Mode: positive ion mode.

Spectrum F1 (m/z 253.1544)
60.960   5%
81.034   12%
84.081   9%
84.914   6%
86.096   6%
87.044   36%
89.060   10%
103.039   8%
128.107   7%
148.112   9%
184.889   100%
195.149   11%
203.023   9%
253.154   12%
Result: Ion formula probably C13H21N2O3+. This ion alone may not settle the call. Much of the strong signal is not assigned to this ion. Retention time: 7.0 min.

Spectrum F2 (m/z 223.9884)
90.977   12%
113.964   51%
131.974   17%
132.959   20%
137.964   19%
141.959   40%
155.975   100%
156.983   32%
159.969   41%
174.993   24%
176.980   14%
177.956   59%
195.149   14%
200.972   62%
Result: Reads as inorganic or metal-containing ion. (p = 0.80). Retention time: 7.0 min.

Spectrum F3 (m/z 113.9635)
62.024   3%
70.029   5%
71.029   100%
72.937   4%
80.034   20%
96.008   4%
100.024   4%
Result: Likely iron adduct ion: FeC2H4NO+. This scan alone may not settle the call. (p = 0.95). Retention time: 7.0 min.

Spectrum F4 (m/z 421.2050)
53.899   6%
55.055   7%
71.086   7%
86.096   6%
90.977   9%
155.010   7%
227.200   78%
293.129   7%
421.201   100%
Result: Small ions: 86.096 C5H12N+, 71.086 C5H11+, 55.055 C4H7+. Formula: undetermined. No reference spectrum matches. Retention time: 7.1 min.

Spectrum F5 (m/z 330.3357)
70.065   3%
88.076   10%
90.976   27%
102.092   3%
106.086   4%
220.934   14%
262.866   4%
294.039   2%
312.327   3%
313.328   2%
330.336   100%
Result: The ion is C20H44NO2+. Retention time: 7.1 min.

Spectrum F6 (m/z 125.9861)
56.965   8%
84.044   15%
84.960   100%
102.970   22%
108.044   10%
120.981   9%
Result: Likely calcium adduct ion: CaC3H4NO2+. (p = 0.65). Retention time: 7.1 min.

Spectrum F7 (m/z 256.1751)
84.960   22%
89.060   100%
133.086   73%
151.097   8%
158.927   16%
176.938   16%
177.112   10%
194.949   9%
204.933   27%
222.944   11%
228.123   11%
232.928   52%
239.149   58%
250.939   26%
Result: [M+NH4]+ of C10H22O6; best candidate, uncertain: pentaethylene glycol, OCCOCCOCCOCCOCCO. (p = 0.60). Retention time: 7.1 min.
Annotated peaks: m/z 89.060 C4H9O2+ (C6H17NO4 lost); m/z 133.086 C6H13O3+ (C4H13NO3 lost); m/z 151.097 C6H15O4+ (C4H11NO2 lost); m/z 177.112 C8H17O4+ (C2H9NO2 lost); m/z 239.149 C10H23O6+ (NH3 lost)
Possible structures for C10H22O6 [M+NH4]+ (probability): pentaethylene glycol, OCCOCCOCCOCCOCCO (60%); something else (40%)

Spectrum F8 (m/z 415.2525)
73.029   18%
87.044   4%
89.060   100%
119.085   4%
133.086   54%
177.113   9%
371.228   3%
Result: Likely Nonaethylene glycol, OCCOCCOCCOCCOCCOCCOCCOCCOCCO (C18H38O10, [M+H]+). This scan alone may not settle the call. (p = 0.73). Retention time: 7.1 min.
Annotated peaks: m/z 73.029 C3H5O2+; m/z 89.060 C4H9O2+ (piece *CCOCCO); m/z 119.085 C9H11+; m/z 133.086 C6H13O3+ (piece *CCOCCOCCO); m/z 177.113 C8H17O4+ (piece *CCOCCOCCOCCO)
Possible structures for C18H38O10 [M+H]+ (probability): Nonaethylene glycol, OCCOCCOCCOCCOCCOCCOCCOCCOCCO (73%); something else (27%)

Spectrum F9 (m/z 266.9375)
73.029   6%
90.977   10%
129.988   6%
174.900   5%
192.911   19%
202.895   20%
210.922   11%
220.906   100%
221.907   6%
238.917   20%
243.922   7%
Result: Reads as inorganic or metal-containing ion. (p = 0.80). Retention time: 7.1 min.

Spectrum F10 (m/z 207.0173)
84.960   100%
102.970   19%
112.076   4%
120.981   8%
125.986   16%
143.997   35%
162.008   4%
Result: Reads as inorganic or metal-containing ion. (p = 0.80). Retention time: 7.1 min.

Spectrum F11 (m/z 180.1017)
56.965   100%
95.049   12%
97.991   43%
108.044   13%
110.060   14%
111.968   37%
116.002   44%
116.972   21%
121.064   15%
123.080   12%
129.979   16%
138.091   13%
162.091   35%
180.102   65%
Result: Ion C10H14NO2+, likely [M+H]+ of C10H13NO2; structure open. Retention time: 7.1 min.

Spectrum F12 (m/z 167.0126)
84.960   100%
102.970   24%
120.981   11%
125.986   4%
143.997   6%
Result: Reads as inorganic or metal-containing ion. (p = 0.80). Retention time: 7.2 min.

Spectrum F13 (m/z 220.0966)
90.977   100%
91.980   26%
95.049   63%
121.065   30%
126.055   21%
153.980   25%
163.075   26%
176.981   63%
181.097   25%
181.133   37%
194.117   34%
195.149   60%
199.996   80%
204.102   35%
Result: The ion is C12H14NO3+. This ion alone may not settle the call. Much of the strong signal is not assigned to this ion. Retention time: 7.2 min.

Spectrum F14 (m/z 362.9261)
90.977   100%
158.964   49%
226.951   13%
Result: Likely salt cluster ion: C5H5O10Na6+. (p = 0.94). Retention time: 7.2 min.

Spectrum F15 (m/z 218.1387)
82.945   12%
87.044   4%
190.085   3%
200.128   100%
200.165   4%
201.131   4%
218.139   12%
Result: The ion is C10H20NO4+. This scan alone may not settle the call. (p = 0.98). Retention time: 7.2 min.
Annotated peaks: m/z 200.128 C10H18NO3+ (H2O lost); m/z 218.139 C10H20NO4+ precursor

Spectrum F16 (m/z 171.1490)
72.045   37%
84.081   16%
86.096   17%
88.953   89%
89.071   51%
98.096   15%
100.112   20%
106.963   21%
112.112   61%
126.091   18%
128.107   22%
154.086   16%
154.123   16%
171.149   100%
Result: Ion C9H19N2O+, likely [M+H]+ of C9H18N2O; structure open. (p = 0.92). Retention time: 7.2 min.
Annotated peaks: m/z 72.045 C3H6NO+ (C6H13N lost); m/z 84.081 C5H10N+ (C4H9NO lost); m/z 86.096 C5H12N+ (C4H7NO lost); m/z 89.071 C3H9N2O+ (C6H10 lost); m/z 98.096 C6H12N+ (C3H7NO lost); m/z 100.112 C6H14N+ (C3H5NO lost); m/z 112.112 C7H14N+ (C2H5NO lost); m/z 126.091 C7H12NO+ (C2H7N lost); m/z 128.107 C7H14NO+ (C2H5N lost); m/z 154.123 C9H16NO+ (NH3 lost); m/z 171.149 C9H19N2O+ precursor
Possible structures for C9H18N2O [M+H]+ (probability): 3-(cyclohexylamino)propanamide, NC(=O)CCNC1CCCCC1 (41%); something else (59%)

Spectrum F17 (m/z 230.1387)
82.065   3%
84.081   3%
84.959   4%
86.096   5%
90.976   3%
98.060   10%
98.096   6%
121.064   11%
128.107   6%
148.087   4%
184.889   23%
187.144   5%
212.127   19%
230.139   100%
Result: Ion formula probably C11H20NO4+. This scan alone may not settle the call. (p = 0.82). Retention time: 7.2 min.
Annotated peaks: m/z 82.065 C5H8N+ (C6H12O4 lost); m/z 84.081 C5H10N+ (C6H10O4 lost); m/z 86.096 C5H12N+ (C6H8O4 lost); m/z 98.060 C5H8NO+ (C6H12O3 lost); m/z 98.096 C6H12N+ (C5H8O4 lost); m/z 121.064 C8H9O+ (C3H11NO3 lost); m/z 128.107 C7H14NO+ (C4H6O3 lost); m/z 212.127 C11H18NO3+ (H2O lost); m/z 230.139 C11H20NO4+ precursor

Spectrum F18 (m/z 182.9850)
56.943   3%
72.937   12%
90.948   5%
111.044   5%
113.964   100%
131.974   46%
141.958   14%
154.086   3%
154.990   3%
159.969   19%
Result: Reads as inorganic or metal-containing ion. (p = 0.80). Retention time: 7.3 min.

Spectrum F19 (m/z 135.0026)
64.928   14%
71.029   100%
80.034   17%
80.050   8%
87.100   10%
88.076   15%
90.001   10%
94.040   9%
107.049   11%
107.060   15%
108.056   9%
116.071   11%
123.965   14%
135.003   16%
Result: Formula: undetermined. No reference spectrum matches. Retention time: 7.3 min.

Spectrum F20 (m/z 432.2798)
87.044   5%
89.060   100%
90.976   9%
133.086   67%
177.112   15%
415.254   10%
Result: Likely Nonaethylene glycol, OCCOCCOCCOCCOCCOCCOCCOCCOCCO (C18H38O10, [M+NH4]+). Likely class: Organooxygen compounds. (p = 0.87). Retention time: 7.3 min.
Annotated peaks: m/z 87.044 C4H7O2+; m/z 89.060 C4H9O2+ (piece *CCOCCO); m/z 133.086 C6H13O3+ (piece *CCOCCOCCO); m/z 177.112 C8H17O4+ (piece *CCOCCOCCOCCO); m/z 415.254 C18H39O10+ (NH3 lost)
Possible structures for C18H38O10 [M+NH4]+ (probability): Nonaethylene glycol, OCCOCCOCCOCCOCCOCCOCCOCCOCCO (87%); something else (13%)

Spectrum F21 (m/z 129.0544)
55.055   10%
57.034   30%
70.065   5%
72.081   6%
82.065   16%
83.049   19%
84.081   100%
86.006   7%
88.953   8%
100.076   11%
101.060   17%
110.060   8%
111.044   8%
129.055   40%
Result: Mass differences fit CO to 101.060, CH2O2 to 83.049. Small ions: 111.044 C6H7O2+, 101.060 C5H9O2+, 83.049 C5H7O+, 57.034 C3H5O+, 55.055 C4H7+. Formula: undetermined. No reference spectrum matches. Retention time: 7.3 min.

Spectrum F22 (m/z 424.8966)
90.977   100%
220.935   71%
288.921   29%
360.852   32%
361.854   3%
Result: Reads as inorganic or metal-containing ion. (p = 0.80). Retention time: 7.4 min.

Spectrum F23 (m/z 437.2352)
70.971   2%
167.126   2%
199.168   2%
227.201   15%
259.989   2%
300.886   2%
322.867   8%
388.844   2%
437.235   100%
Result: The ion is C18H38NaO10+. This ion alone may not settle the call. Retention time: 7.4 min.

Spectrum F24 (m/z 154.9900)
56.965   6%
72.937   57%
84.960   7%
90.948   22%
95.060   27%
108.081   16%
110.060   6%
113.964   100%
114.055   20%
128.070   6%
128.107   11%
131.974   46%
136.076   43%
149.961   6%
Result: Likely iron adduct ion: FeC4H7N2O+. (p = 0.95). Retention time: 7.4 min.

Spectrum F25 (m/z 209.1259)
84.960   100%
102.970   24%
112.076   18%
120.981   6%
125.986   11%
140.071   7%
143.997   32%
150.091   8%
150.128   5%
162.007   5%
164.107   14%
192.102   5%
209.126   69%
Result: Ion formula probably C9H18N2NaO2+. This ion alone may not settle the call. Much of the strong signal is not assigned to this ion. Retention time: 7.4 min.

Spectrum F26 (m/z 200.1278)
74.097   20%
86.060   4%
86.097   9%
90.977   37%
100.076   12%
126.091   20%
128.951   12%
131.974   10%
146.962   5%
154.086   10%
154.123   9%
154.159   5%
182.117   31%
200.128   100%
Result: The ion is C10H18NO3+. (p = 0.99). Retention time: 7.4 min.
Annotated peaks: m/z 74.097 C4H12N+ (C6H6O3 lost); m/z 86.060 C4H8NO+ (C6H10O2 lost); m/z 86.097 C5H12N+ (C5H6O3 lost); m/z 100.076 C5H10NO+ (C5H8O2 lost); m/z 126.091 C7H12NO+ (C3H6O2 lost); m/z 154.086 C8H12NO2+ (C2H6O lost); m/z 154.123 C9H16NO+ (CH2O2 lost); m/z 182.117 C10H16NO2+ (H2O lost); m/z 200.128 C10H18NO3+ precursor

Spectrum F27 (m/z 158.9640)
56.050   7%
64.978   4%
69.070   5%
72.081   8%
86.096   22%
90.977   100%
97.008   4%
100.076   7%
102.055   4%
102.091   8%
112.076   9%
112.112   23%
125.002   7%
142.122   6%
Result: Formula: undetermined. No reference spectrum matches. Retention time: 7.4 min.

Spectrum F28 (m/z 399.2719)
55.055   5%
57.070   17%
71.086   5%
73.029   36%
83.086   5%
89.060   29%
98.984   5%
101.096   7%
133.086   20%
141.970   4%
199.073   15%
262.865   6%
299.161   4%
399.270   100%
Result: Small ions: 89.060 C4H9O2+, 83.086 C6H11+, 73.029 C3H5O2+, 71.086 C5H11+, 57.070 C4H9+, 55.055 C4H7+. Possible markers: 89.060 (polyethylene glycol unit). Ranked ion formulas (unconfirmed): C20H40NaO6+ (score 0.18, explains 78%). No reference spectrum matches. Retention time: 7.4 min.

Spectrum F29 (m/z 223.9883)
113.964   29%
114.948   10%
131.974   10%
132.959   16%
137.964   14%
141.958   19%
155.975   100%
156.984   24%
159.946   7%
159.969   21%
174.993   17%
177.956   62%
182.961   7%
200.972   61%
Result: Reads as inorganic or metal-containing ion. (p = 0.80). Retention time: 7.5 min.

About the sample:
Instrument: Q Exactive
Study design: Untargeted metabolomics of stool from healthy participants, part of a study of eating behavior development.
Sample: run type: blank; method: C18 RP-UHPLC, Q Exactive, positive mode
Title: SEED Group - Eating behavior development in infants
Keywords: Metabolomics
